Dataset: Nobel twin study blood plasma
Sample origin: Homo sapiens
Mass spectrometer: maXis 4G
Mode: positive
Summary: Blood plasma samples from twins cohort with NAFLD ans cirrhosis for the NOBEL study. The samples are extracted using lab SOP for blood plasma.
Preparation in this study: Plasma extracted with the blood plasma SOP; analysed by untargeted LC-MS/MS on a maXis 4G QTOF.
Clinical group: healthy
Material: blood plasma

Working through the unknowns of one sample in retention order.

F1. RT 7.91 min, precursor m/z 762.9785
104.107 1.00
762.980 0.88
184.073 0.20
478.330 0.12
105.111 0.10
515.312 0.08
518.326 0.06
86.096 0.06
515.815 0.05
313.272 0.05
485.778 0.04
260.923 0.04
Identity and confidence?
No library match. Formula: undetermined. Low-mass fragments fit 104.107 C5H14NO+, 86.096 C5H12N+.

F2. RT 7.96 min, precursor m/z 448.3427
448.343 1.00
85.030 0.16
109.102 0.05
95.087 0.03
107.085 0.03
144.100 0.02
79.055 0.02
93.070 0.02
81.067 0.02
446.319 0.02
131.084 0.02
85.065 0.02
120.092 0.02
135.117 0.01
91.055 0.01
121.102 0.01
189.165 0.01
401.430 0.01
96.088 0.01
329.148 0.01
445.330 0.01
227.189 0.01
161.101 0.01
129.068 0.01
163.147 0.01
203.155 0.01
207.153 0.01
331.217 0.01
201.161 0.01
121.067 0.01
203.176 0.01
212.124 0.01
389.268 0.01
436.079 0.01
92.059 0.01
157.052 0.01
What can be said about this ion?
Ion formula C27H46NO4+; adduct and structure open.

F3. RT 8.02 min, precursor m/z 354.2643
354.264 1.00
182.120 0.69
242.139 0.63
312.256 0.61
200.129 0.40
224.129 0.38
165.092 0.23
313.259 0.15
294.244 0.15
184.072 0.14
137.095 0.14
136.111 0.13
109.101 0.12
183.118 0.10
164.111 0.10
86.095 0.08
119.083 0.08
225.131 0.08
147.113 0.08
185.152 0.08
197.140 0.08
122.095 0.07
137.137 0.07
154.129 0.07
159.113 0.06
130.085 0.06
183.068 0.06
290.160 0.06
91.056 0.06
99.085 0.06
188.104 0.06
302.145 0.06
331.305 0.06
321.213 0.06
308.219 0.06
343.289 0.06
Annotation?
Ion formula probably C20H36NO4+. A better scan would help confirm this.

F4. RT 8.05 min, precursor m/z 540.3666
540.367 1.00
184.074 0.64 <C5H15NO4P+>
104.107 0.30 <C5H14NO+>
125.000 0.09 <C2H6O4P+>
86.097 0.06 <C5H12N+>
Annotation?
Ion C26H55NO8P+, likely [M+H]+ of C26H54NO8P; structure open. Class: Glycerophospholipids.

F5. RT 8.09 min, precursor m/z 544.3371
544.338 1.00 <C26H52NNaO7P+ precursor>
104.107 0.65 <C5H14NO+>
184.074 0.51
485.264 0.50 <C23H43NaO7P+ loss of C3H9N>
541.329 0.16
486.268 0.14
146.982 0.13 <C2H5NaO4P+>
86.096 0.10 <C5H12N+>
541.829 0.10
339.292 0.09 <C21H39O3+>
125.000 0.08
542.330 0.04
487.266 0.04
105.110 0.03
528.350 0.03
340.293 0.03
What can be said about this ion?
Ion C26H52NNaO7P+, likely [M+Na]+ of C26H52NO7P; structure open. Class: Glycerophospholipids.

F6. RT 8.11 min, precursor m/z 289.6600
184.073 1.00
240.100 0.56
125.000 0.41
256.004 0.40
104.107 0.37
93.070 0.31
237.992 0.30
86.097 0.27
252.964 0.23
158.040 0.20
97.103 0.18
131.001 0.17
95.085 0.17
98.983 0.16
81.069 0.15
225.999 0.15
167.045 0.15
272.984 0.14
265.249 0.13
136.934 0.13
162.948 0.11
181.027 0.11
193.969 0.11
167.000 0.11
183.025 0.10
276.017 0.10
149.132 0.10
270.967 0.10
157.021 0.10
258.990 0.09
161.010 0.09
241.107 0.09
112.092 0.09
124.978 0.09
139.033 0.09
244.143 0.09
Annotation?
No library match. Formula: undetermined. Low-mass fragments fit 86.097 C5H12N+, 81.069 C6H9+.

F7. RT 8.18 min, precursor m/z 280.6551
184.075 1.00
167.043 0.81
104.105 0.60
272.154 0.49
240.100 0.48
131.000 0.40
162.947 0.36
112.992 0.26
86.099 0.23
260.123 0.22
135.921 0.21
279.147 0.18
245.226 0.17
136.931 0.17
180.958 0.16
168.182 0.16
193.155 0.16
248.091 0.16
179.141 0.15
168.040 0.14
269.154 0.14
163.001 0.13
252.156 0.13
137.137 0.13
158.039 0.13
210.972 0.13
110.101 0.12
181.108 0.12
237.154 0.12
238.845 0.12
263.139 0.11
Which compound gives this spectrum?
Reads as inorganic or metal-containing ion. A better scan would help confirm this.

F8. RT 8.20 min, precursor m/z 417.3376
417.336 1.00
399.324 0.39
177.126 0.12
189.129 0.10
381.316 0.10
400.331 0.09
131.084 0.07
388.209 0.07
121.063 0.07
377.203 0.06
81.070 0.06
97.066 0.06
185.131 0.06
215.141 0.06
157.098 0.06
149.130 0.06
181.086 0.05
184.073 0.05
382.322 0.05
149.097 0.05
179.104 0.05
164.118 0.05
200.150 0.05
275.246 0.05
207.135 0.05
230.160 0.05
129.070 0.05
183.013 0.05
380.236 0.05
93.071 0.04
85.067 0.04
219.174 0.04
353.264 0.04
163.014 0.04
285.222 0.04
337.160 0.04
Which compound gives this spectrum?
Ion formula probably C27H45O3+.
